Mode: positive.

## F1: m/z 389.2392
- 56.0493:14 [C3H6N+]
- 69.0687:9
- 72.0798:5
- 84.0434:26
- 84.0805:100 [C5H10N+]
- 86.0957:92 [C5H12N+]
- 102.0562:7
- 129.1023:20 [C6H13N2O+]
- 130.0871:33 [C6H12NO2+]
- 147.1132:83 [C6H15N2O2+]
- 187.1098:4
- 215.1388:39 [C10H19N2O3+]
- 240.1349:11 [C11H18N3O3+]
- 241.0846:8
- 243.1349:20 [C11H19N2O4+]
- 258.1446:62 [C11H20N3O4+]
- 259.1454:11
- 276.1556:33 [C11H22N3O5+]
- 277.1542:6 [C15H21N2O3+]
- 389.2387:15 [precursor]
ID: Tentatively glutamylleucyllysine, CC(C)CC(NC(=O)C(N)CCC(=O)O)C(=O)NC(CCCCN)C(=O)O or a related isomer (C17H32N4O6, [M+H]+). Confidence 0.52. Eluted at 107 s.
Ranked candidates for C17H32N4O6 [M+H]+: glutamylleucyllysine, CC(C)CC(NC(=O)C(N)CCC(=O)O)C(=O)NC(CCCCN)C(=O)O (21%); leucylglutamyllysine, CC(C)CC(N)C(=O)NC(CCC(=O)O)C(=O)NC(CCCCN)C(=O)O (9%); glutamylisoleucyllysine, CCC(C)C(NC(=O)C(N)CCC(=O)O)C(=O)NC(CCCCN)C(=O)O (6%); IEK, CCC(C)C(N)C(=O)NC(CCC(=O)O)C(=O)NC(CCCCN)C(=O)O (4%); something else (60%)

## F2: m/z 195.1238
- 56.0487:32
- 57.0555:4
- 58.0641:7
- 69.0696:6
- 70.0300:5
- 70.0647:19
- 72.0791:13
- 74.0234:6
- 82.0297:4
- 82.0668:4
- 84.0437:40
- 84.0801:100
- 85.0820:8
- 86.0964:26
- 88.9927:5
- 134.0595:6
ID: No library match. No confident formula. By mass alone: 86.0964 C5H12N+, 84.0801 C5H10N+, 84.0437 C4H6NO+, 70.0647 C4H8N+. Eluted at 108 s.

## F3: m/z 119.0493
- 58.0631:5
- 60.9742:6
- 65.0377:27 [C5H5+ (C3H2O lost)]
- 75.0212:5
- 78.9842:20
- 90.0455:5
- 91.0542:100 [C7H7+ (CO lost)]
- 92.0488:7
- 92.0577:10
- 102.0500:6
- 119.0510:27
ID: Ion formula C8H7O+; adduct and structure open. A better scan would help confirm this. Confidence 0.98. Eluted at 125 s.
Ranked candidates: Benzofuran, c1ccc2occc2c1 as [M+H]+ (10%); Phenylacetic acid, O=C(O)Cc1ccccc1 as [M+H-H2O]+ (7%); 1H-2-benzofuran-2-ium, C1=[O+]Cc2ccccc21 as [M]+ (5%); something else (78%)

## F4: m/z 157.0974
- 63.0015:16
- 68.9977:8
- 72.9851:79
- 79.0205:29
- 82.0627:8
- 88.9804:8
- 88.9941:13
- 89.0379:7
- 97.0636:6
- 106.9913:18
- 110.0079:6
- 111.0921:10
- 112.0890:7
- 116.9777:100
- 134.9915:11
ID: Ion formula C7H13N2O2+; adduct and structure open. Another ion of the same compound would help confirm this. Much of the strong signal is not assigned to this ion. Eluted at 121 s.

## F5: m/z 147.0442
- 63.0214:6
- 64.0178:6
- 65.0383:12 [C5H5+ (C4H2O2 lost)]
- 84.0806:4
- 85.0839:5
- 88.9805:5
- 91.0546:36 [C7H7+ (C2O2 lost)]
- 91.0740:7
- 92.0580:10
- 103.0554:13
- 118.9428:5
- 119.0487:100 [C8H7O+ (CO lost)]
- 130.0392:7
ID: Ion formula C9H7O2+; adduct and structure open. A better scan would help confirm this. Confidence 0.98. Eluted at 125 s.

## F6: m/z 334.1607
- 55.0534:8 [C4H7+]
- 72.0802:100 [C4H10N+]
- 78.0332:4 [C5H4N+]
- 80.0491:6 [C5H6N+]
- 84.0440:22 [C4H6NO+]
- 97.0280:9 [C5H5O2+]
- 102.0552:20 [C4H8NO2+]
- 106.0495:13 [C3H8NO3+]
- 119.0353:7
- 123.0554:43 [C6H7N2O+]
- 136.0617:47
- 137.0652:9
- 201.1232:31 [C9H17N2O3+]
- 217.0811:31 [C8H13N2O5+]
- 229.1203:6
ID: [M+H]+ of C13H23N3O7; probably Val-Glu-Ser, CC(C)C(N)C(=O)NC(CCC(=O)O)C(=O)NC(CO)C(=O)O or a near isomer. Confidence 0.71. Eluted at 108 s.
Ranked candidates for C13H23N3O7 [M+H]+: Val-Glu-Ser, CC(C)C(N)C(=O)NC(CCC(=O)O)C(=O)NC(CO)C(=O)O (71%); something else (29%)

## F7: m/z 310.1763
- 56.0489:10 [C3H6N+]
- 84.0803:100 [C5H10N+]
- 101.1077:7 [C5H13N2+]
- 129.1027:13 [C6H13N2O+]
- 147.1138:8 [C6H15N2O2+]
ID: Tentatively H-Lys-Tyr-OH, NCCCCC(N)C(=O)NC(Cc1ccc(O)cc1)C(=O)O or a related isomer (C15H23N3O4, [M+H]+). Class: Carboxylic acids and derivatives. Confidence 0.55. Eluted at 108 s.
Ranked candidates for C15H23N3O4 [M+H]+: H-Lys-Tyr-OH, NCCCCC(N)C(=O)NC(Cc1ccc(O)cc1)C(=O)O (55%); tyrosyllysine, NCCCCC(NC(=O)C(N)Cc1ccc(O)cc1)C(=O)O (7%); something else (38%)

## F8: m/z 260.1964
- 56.0490:6 [C3H6N+]
- 84.0439:47 [C4H6NO+]
- 84.0802:68 [C5H10N+]
- 129.1024:8 [C6H13N2O+]
- 130.0500:100 [C5H8NO3+]
- 131.0536:9
- 147.1130:6 [C6H15N2O2+]
ID: Tentatively H-Lys-Leu-OH, CC(C)CC(NC(=O)C(N)CCCCN)C(=O)O or a related isomer (C12H25N3O3, [M+H]+). Class: Carboxylic acids and derivatives. Confidence 0.53. Eluted at 110 s.

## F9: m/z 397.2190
- 83.0601:11 [C4H7N2+]
- 86.0959:7 [C5H12N+]
- 93.0450:8 [C5H5N2+]
- 95.0600:7 [C5H7N2+]
- 110.0713:100 [C5H8N3+]
- 123.0560:7 [C6H7N2O+]
- 136.0625:5 [C5H6N5+]
- 138.0666:9 [C6H8N3O+]
- 147.0764:14 [C5H11N2O3+]
- 178.1340:11 [C10H16N3+]
- 223.1555:81 [C11H19N4O+]
- 224.1573:11
- 251.1505:31 [C12H19N4O2+]
- 252.1549:5
- 260.1613:7 [C11H22N3O4+]
- 397.2209:5 [precursor]
ID: Tentatively CCC(C)C(NC(=O)C(N)Cc1cnc[nH]1)C(=O)NC(CCC(N)=O)C(=O)O or a related isomer (C17H28N6O5, [M+H]+). Class: Polypeptides. Confidence 0.52. Eluted at 108 s.
Ranked candidates for C17H28N6O5 [M+H]+: CCC(C)C(NC(=O)C(N)Cc1cnc[nH]1)C(=O)NC(CCC(N)=O)C(=O)O (18%); CC(C)CC(NC(=O)C(N)Cc1cnc[nH]1)C(=O)NC(CCC(N)=O)C(=O)O (10%); something else (72%)

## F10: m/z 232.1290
- 55.0534:12 [C4H7+]
- 56.0495:5 [C3H6N+]
- 57.0525:5
- 61.0112:5
- 67.0397:4
- 69.0438:4
- 70.0669:4
- 72.0804:23 [C4H10N+]
- 80.0492:4 [C5H6N+]
- 82.0286:4 [C4H4NO+]
- 83.0676:4
- 84.0793:6
- 85.0381:4
- 86.0740:6
- 87.0551:21 [C3H7N2O+]
- 98.0257:8
- 99.0916:14 [C5H11N2+]
- 101.0593:10 [C5H9O2+]
- 112.0624:5
- 127.0875:61 [C6H11N2O+]
- 128.0882:5
- 129.1028:18 [C6H13N2O+]
- 141.1025:9 [C7H13N2O+ (C2H5NO3 lost)]
- 142.1032:5
- 144.0681:5
- 152.0713:100 [C8H10NO2+ (CH8N2O2 lost)]
- 153.0724:17
- 155.0862:7
- 173.0931:28 [C7H13N2O3+ (C2H5NO lost)]
- 185.1096:15
- 187.1119:5
- 198.0769:10
- 200.0830:6
ID: Tentatively Asn-Val, CC(C)C(NC(=O)C(N)CC(N)=O)C(=O)O or a related isomer (C9H17N3O4, [M+H]+). Class: Carboxylic acids and derivatives. Confidence 0.63. Eluted at 117 s.
Ranked candidates for C9H17N3O4 [M+H]+: Asn-Val, CC(C)C(NC(=O)C(N)CC(N)=O)C(=O)O (63%); something else (37%)

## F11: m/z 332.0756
- 72.0805:5 [C4H10N+]
- 78.0332:5 [C5H4N+]
- 80.0486:5 [C5H6N+]
- 81.0328:18 [C5H5O+]
- 97.0282:13 [C5H5O2+]
- 119.0356:11 [C5H3N4+]
- 123.0553:43 [C6H7N2O+]
- 136.0621:100 [C5H6N5+]
- 137.0644:6
ID: [M+H]+ of C10H14N5O6P; best candidate, uncertain: Deoxyadenosine monophosphate, Nc1ncnc2c1ncn2C1CC(O)C(COP(=O)(O)O)O1. Confidence 0.69. Eluted at 114 s.
Ranked candidates for C10H14N5O6P [M+H]+: Deoxyadenosine monophosphate, Nc1ncnc2c1ncn2C1CC(O)C(COP(=O)(O)O)O1 (69%); Nc1ncc2ncn(C3CC(O)C(COP(=O)(O)O)O3)c2n1 (3%); something else (28%)

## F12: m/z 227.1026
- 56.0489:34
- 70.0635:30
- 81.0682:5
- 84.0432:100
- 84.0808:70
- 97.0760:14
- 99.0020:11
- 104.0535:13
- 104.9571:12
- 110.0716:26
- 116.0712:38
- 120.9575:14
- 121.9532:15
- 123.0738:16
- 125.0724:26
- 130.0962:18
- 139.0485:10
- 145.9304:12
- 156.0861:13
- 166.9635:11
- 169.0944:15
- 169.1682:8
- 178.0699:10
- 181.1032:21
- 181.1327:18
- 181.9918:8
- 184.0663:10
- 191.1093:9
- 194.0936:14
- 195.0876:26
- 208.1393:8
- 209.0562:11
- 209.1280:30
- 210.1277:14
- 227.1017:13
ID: Ion formula C10H15N2O4+; adduct and structure open. Eluted at 112 s.

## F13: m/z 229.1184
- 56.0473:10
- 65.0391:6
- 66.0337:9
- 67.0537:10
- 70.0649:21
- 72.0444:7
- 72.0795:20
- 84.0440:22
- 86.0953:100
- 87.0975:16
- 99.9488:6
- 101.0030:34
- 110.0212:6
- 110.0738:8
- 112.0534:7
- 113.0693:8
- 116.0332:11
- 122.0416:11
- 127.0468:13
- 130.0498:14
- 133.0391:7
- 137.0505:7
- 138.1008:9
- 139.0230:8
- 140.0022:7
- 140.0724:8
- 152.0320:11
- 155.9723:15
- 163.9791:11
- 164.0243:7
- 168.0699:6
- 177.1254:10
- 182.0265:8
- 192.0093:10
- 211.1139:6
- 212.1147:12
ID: Ion formula probably C10H17N2O4+. Eluted at 107 s.

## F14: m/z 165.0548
- 52.0281:8
- 65.0375:25
- 77.0389:42 [C6H5+ (C3H4O3 lost)]
- 91.0539:34 [C7H7+ (C2H2O3 lost)]
- 92.0579:5
- 93.0347:6
- 93.0697:5 [C7H9+ (C2O3 lost)]
- 95.0496:71 [C6H7O+ (C3H2O2 lost)]
- 103.0532:8
- 105.0448:30
- 106.0464:5
- 107.0498:5
- 109.0648:4 [C7H9O+ (C2O2 lost)]
- 119.0499:100 [C8H7O+ (CH2O2 lost)]
- 120.0566:4
- 123.0455:69
- 124.0478:8
- 128.9635:5
- 139.0227:6
- 146.0694:6
- 147.0436:9 [C9H7O2+ (H2O lost)]
- 147.0821:6
- 165.0551:6 [precursor]
ID: Ion formula C9H9O3+; adduct and structure open. A better scan would help confirm this. Confidence 0.98. Eluted at 123 s.

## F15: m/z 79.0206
- 46.9940:4 [CH3S+ (CH4O lost)]
- 61.0100:11 [C2H5S+ (H2O lost)]
- 62.0174:6
- 62.9890:4
- 63.9971:100
- 79.0205:62 [precursor]
ID: [M+H]+ of C2H6OS, probably Dimethyl sulfoxide, C[S+](C)[O-]. Confidence 0.78. Eluted at 115 s.
Ranked candidates for C2H6OS [M+H]+: Dimethyl sulfoxide, C[S+](C)[O-] (78%); something else (22%)

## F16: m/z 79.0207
- 46.9939:11
- 48.9731:5
- 61.0107:7 [C2H5S+ (H2O lost)]
- 62.0173:4
- 63.9973:100
- 79.0206:43 [precursor]
ID: [M+H]+ of C2H6OS, probably Dimethyl sulfoxide, C[S+](C)[O-]. Confidence 0.78. Eluted at 116 s.
Ranked candidates for C2H6OS [M+H]+: Dimethyl sulfoxide, C[S+](C)[O-] (78%); something else (22%)

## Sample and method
Sample origin: Pseudomonas aeruginosa
Instrument: timsTOF Pro
Preparation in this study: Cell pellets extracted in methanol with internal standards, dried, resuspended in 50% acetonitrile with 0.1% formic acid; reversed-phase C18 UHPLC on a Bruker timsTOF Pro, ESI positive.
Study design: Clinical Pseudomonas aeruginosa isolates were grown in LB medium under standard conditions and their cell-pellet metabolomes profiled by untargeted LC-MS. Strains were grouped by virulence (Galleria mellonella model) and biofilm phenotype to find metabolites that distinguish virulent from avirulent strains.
Extract: methanol
Time: grown to OD600 about 2
Medium: LB medium
Method: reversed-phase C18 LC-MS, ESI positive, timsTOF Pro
Strain: isolate F1959
Material: bacterial cell pellet
Dataset: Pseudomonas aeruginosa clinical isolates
